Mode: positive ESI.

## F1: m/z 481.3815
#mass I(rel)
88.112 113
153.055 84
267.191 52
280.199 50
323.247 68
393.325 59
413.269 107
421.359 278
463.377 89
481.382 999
Precursor loses C2H4O2 to 421.359. By mass alone: 153.055 C8H9O3+, 88.112 C5H14N+. Retention 4.1 min.

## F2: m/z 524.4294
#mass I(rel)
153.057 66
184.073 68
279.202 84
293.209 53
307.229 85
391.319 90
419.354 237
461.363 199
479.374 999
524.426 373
Precursor loses C2H7N to 479.374. Formula candidates: C31H58NO5+, score 0.49. Retention 4.1 min.

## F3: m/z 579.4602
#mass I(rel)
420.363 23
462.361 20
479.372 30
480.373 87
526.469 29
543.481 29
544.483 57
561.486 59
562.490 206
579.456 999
Ion formula probably C33H64NaO6+. This ion alone may not settle the call. Retention 4.1 min.

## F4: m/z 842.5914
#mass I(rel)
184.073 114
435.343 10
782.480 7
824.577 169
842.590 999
Ion formula probably C46H85NO10P+. Retention 4.5 min.
Peak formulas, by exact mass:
- 184.073 = C5H15NO4P+
- 824.577 = C46H83NO9P+ (loss of H2O)
- 842.590 = precursor

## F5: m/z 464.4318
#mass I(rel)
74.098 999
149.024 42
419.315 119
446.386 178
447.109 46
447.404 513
Ion formula probably C26H58NO5+. Retention 4.6 min.

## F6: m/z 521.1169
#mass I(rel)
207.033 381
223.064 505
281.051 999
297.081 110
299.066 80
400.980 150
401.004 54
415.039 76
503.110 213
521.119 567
Reads as siloxane background ion. Retention 4.6 min.

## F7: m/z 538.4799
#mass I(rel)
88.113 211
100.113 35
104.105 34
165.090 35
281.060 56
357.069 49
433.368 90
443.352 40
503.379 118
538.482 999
By mass alone: 100.113 C6H14N+. Retention 4.8 min.

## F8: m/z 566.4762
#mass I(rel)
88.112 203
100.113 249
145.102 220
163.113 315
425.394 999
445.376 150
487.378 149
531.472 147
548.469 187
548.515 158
By mass alone: 145.102 C11H13+, 100.113 C6H14N+, 88.112 C5H14N+. Retention 5.0 min.

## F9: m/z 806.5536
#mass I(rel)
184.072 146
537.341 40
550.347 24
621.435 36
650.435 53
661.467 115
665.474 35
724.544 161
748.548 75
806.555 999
Ion formula probably C42H81NO11P+. Retention 5.2 min.
Peak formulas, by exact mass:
- 184.072 = C9H12O4+•
- 665.474 = C35H70O9P+
- 748.548 = C40H79NO9P+ (loss of C2H2O2)
- 806.555 = precursor

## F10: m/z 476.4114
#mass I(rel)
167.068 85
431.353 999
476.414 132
Precursor loses C2H7N to 431.353. Formula candidates: C30H54NO3+, score 0.58. Top candidate: [M+H]+ of C30H53NO3. Retention 5.4 min.

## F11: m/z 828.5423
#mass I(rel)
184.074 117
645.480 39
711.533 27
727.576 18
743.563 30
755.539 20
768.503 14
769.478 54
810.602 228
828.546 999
Ion formula probably C46H78NNaO8P+. What was isolated is the M+2 isotope of that ion. Retention 5.4 min.

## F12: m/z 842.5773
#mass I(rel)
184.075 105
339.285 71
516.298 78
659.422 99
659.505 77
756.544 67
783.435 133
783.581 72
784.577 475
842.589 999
Ion formula probably C50H76N5O6+. This ion alone may not settle the call. Retention 5.7 min.
Peak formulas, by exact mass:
- 184.075 = C12H10NO+
- 516.298 = C30H38N5O3+
- 659.422 = C41H57NO6+•
- 756.544 = C46H70N5O4+ (loss of C4H6O2)
- 783.581 = C49H75N4O4+ (loss of CHNO2)
- 784.577 = C48H74N5O4+ (loss of C2H2O2)
- 842.589 = precursor

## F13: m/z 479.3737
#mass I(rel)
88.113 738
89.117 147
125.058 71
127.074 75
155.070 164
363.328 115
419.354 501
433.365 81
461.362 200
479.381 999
Precursor loses H2O to 461.362, C2H4O2 to 419.354. By mass alone: 88.113 C5H14N+. Retention 5.7 min.

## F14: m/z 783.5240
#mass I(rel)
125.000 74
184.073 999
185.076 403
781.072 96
Probably PC 34:6;O, C42H72NO9P, as [M+NH4]+. Retention 6.2 min.
Peak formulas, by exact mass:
- 125.000 = C2H6O4P+
- 184.073 = C5H15NO4P+

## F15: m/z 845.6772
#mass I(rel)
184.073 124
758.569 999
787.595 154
Ion formula probably C47H94N2O8P+. Retention 6.3 min.
Peak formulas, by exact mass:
- 184.073 = C5H15NO4P+
- 758.569 = C42H81NO8P+ (loss of C5H13N)
- 787.595 = C43H84N2O8P+ (loss of C4H10)

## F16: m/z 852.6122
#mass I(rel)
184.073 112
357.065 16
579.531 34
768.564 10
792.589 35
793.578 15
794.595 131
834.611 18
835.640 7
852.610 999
Ion formula probably C48H87NO9P+. Retention 6.4 min.

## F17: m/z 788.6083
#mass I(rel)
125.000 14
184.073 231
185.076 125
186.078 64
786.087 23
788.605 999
Composition C44H85NO8P+; not identified further. What was isolated is the M+2 isotope of that ion. Retention 6.8 min.

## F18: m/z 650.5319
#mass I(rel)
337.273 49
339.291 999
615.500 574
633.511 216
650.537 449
Formula candidates: C39H72NO6+, score 0.21. Retention 6.8 min.

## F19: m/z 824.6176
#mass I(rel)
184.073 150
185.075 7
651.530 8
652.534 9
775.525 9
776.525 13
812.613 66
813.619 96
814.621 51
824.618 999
Ion formula probably C47H87NO8P+. Retention 7.0 min.
Peak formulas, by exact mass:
- 184.073 = C5H15NO4P+
- 651.530 = C36H76O7P+
- 824.618 = precursor

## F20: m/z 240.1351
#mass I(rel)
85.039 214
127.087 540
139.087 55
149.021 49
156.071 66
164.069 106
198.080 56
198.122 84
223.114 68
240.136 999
By mass alone: 139.087 C7H11N2O+, 127.087 C6H11N2O+, 85.039 C3H5N2O+. Retention 7.3 min.

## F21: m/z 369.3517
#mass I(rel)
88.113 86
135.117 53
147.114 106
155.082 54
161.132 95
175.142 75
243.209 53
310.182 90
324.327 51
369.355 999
By mass alone: 161.132 C12H17+, 135.117 C10H15+. Retention 7.5 min.

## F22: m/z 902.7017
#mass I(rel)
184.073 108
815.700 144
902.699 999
Ion formula probably C54H97NO7P+. Retention 8.1 min.

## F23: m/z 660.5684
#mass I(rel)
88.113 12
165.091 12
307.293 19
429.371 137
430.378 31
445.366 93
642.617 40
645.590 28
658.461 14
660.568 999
Probably Cer 40:1;O2, C40H79NO3, as [M+K]+. This ion alone may not settle the call. Retention 8.5 min.
Peak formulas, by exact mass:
- 165.091 = C10H13O2+
- 660.568 = precursor

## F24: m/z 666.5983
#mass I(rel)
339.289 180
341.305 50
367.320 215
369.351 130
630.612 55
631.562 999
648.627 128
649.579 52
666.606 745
Composition C41H80NO5+; not identified further. This scan alone may not settle the call. Retention 8.5 min.

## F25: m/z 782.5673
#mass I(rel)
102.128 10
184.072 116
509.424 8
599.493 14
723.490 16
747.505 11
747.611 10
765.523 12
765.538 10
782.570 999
Ion formula probably C44H81NO8P+. Retention 8.5 min.
Peak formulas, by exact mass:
- 102.128 = C6H16N+
- 184.072 = C9H12O4+•
- 782.570 = precursor

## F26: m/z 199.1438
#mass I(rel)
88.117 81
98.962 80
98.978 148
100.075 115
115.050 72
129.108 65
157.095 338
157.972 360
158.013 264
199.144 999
Ion formula probably C10H19N2O2+. This spectrum alone may not be enough to confirm it. Retention 8.8 min.

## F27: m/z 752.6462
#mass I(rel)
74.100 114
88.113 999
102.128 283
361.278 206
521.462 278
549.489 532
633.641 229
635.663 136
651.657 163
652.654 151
By mass alone: 102.128 C6H16N+, 88.113 C5H14N+. Retention 8.8 min.

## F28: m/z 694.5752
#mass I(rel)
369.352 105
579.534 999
Reads as inorganic or metal-containing ion. Retention 9.1 min.

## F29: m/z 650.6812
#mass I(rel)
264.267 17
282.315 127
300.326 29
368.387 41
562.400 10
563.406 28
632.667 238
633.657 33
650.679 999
C43H88NO2+; most likely C43H87NO2 as [M+H]+. No structure assigned. Retention 9.4 min.

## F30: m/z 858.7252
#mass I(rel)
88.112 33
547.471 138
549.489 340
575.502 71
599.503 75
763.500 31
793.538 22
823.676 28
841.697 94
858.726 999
Precursor loses NH3 to 841.697. By mass alone: 88.112 C5H14N+. Retention 9.5 min.

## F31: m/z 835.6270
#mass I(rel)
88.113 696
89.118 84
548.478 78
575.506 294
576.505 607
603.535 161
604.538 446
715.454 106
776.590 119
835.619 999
Ion formula probably C51H88KO6+. This ion alone may not settle the call. Retention 9.5 min.
Peak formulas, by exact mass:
- 548.478 = C35H64O4+•
- 575.506 = C37H67O4+
- 576.505 = C39H69K+•
- 603.535 = C39H71O4+
- 604.538 = C41H73K+•
- 835.619 = precursor

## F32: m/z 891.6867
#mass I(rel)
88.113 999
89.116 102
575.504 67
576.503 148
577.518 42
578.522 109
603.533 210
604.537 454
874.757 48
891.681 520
Ion formula probably C55H96KO6+. This ion alone may not settle the call. Retention 10.0 min.

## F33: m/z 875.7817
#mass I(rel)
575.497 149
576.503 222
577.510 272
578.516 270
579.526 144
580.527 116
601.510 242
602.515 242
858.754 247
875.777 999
Ion formula probably C54H103N2O6+. Retention 10.2 min.
Candidates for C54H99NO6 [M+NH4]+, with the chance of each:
- 0.07 CCCCCC=CCC=CCCCCCCCC(=O)OC(COC(=O)CCCCCCCC=CCCCCCCCN)COC(=O)CCCCCCCCCCCCCCC (in silico)
- 0.04 CCCCCC=CCC=CCCCCCCCC(=O)OCC(COC(=O)CCCCCCCC=CCCCCCCCN)OC(=O)CCCCCCCCCCCCCCC (in silico)
- 0.89 other
Peak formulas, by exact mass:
- 575.497 = C32H67N2O6+
- 577.510 = C36H67NO4+•
- 578.516 = C36H68NO4+
- 601.510 = C38H67NO4+•
- 602.515 = C38H68NO4+
- 858.754 = C54H100NO6+ (loss of NH3)
- 875.777 = precursor

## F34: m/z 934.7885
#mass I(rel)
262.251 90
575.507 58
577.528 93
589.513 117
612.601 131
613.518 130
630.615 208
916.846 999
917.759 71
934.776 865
Composition C60H104NO6+; not identified further. This scan alone may not settle the call. Retention 10.2 min.

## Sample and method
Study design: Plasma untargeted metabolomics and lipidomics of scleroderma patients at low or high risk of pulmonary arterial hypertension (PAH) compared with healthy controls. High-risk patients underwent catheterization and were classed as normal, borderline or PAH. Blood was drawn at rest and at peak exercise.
Run type: pooled QC
Method: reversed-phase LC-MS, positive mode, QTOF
Data set: Metabolomics Workbench ST000763 - GNPS - Untargeted metabolomics and lipidomics of scleroderma PAH discovery cohort
Repository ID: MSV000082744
